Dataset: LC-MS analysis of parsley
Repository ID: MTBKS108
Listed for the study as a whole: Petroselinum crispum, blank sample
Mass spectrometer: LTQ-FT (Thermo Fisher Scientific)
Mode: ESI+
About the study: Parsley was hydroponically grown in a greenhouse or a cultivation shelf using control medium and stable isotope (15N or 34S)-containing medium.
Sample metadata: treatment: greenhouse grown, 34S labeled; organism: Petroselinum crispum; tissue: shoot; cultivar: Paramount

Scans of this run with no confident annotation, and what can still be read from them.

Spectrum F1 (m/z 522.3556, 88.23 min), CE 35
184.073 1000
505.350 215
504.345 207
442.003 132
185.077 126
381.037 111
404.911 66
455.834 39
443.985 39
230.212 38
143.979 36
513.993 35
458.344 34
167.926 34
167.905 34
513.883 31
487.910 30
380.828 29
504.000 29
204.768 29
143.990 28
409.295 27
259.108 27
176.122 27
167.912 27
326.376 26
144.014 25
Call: The ion is C26H53NO7P+. Likely class: Glycerophospholipids. This scan alone may not settle the call.
Peaks:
- 184.073 = C5H15NO4P+
- 504.345 = C26H51NO6P+ (loss of H2O)

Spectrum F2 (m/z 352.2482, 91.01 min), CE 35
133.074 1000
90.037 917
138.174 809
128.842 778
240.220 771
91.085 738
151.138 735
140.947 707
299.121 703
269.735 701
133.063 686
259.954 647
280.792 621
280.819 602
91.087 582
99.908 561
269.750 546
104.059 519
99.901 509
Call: Best ion formula, uncertain: C20H34NO4+. Much of the strong signal is not assigned to this ion.

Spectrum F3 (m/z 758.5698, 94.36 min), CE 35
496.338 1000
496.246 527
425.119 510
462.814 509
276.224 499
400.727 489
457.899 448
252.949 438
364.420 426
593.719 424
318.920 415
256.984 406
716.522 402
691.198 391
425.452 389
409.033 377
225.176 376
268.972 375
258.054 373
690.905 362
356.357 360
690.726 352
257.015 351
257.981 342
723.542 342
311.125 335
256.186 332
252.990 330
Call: Best ion formula, uncertain: C42H81NO8P+. Much of the strong signal is not assigned to this ion.

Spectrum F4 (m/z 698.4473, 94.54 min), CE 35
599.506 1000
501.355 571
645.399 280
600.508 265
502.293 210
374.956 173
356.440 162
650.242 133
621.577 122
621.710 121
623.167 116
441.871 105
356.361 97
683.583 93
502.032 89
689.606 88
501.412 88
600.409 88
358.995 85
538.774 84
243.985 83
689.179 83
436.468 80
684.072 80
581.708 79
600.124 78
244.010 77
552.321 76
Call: Best ion formula, uncertain: C37H64NO11+. Much of the strong signal is not assigned to this ion.

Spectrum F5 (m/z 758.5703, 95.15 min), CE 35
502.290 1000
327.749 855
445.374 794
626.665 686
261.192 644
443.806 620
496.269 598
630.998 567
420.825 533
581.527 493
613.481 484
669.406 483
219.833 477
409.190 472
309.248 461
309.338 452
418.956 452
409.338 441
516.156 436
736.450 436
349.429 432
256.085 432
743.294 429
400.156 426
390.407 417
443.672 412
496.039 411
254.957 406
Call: Best ion formula, uncertain: C42H81NO8P+. Much of the strong signal is not assigned to this ion.

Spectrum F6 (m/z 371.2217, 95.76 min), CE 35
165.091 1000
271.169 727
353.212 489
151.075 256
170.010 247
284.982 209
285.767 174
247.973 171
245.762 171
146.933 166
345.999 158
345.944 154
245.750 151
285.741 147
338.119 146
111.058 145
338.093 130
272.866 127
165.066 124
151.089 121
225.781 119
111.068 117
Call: The ion is C23H31O4+. Much of the strong signal is not assigned to this ion.

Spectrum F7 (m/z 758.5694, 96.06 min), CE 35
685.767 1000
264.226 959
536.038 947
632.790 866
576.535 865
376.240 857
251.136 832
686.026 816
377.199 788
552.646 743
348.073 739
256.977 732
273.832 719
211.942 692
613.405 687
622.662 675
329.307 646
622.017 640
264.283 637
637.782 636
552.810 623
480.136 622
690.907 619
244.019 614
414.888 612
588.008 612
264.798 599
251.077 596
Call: Best ion formula, uncertain: C42H81NO8P+. Much of the strong signal is not assigned to this ion.

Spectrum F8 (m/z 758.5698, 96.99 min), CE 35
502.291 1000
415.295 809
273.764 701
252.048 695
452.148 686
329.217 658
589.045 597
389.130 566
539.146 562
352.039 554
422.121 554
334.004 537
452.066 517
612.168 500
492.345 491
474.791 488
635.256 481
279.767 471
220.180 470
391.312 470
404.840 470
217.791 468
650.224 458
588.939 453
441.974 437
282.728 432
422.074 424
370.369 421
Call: Best ion formula, uncertain: C42H81NO8P+. Much of the strong signal is not assigned to this ion.

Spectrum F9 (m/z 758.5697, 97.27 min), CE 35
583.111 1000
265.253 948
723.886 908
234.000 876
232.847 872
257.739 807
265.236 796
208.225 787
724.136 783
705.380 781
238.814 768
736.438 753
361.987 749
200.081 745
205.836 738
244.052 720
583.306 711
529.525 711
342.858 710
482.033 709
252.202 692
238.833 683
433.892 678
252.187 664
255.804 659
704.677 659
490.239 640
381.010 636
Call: Best ion formula, uncertain: C42H81NO8P+. Much of the strong signal is not assigned to this ion.

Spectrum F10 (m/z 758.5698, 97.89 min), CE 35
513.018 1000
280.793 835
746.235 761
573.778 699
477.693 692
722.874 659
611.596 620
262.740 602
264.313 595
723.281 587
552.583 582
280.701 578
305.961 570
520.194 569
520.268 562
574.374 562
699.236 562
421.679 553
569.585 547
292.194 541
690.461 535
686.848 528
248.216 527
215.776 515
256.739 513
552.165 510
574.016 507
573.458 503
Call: Best ion formula, uncertain: C42H81NO8P+. Much of the strong signal is not assigned to this ion.

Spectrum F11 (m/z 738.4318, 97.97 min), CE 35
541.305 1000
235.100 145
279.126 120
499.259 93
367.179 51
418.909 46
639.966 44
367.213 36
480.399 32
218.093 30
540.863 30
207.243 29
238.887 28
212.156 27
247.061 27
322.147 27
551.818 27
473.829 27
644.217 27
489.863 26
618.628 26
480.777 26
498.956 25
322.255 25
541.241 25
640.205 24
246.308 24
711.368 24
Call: Candidate ion formulas, none certain: C39H65NO10P+ (67% of fragment height); C41H60N3O9+ (67% of fragment height).

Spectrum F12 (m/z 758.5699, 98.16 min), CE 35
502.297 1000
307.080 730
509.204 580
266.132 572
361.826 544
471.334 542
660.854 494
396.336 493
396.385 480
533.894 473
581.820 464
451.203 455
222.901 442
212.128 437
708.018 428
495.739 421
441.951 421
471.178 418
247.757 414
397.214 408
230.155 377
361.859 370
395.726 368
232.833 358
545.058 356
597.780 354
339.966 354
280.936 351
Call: Best ion formula, uncertain: C42H81NO8P+. Much of the strong signal is not assigned to this ion.

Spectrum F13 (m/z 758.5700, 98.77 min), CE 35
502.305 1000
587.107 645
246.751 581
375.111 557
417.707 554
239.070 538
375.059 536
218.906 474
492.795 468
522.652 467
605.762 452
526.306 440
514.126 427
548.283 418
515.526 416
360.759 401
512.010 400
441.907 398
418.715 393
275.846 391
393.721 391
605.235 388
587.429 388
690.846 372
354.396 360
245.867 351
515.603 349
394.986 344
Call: Tentatively the lipid PC 34:2 (C42H80NO8P, [M+H]+). Much of the strong signal is not assigned to this ion.

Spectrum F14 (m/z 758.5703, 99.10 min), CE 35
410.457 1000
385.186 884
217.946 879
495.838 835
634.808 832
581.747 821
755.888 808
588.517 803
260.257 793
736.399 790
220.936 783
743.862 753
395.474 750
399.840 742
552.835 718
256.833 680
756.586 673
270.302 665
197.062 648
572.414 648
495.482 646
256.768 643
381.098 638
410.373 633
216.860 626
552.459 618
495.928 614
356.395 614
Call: Best ion formula, uncertain: C42H81NO8P+. Much of the strong signal is not assigned to this ion.

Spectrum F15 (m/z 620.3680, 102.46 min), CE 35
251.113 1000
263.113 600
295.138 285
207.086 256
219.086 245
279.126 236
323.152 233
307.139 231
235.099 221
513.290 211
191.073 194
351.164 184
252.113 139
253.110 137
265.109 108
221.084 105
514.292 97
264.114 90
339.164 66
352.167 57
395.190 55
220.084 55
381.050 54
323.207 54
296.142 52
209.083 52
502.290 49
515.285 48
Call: Candidate ion formulas, none certain: C29H55N3O9P+ (92% of fragment height).
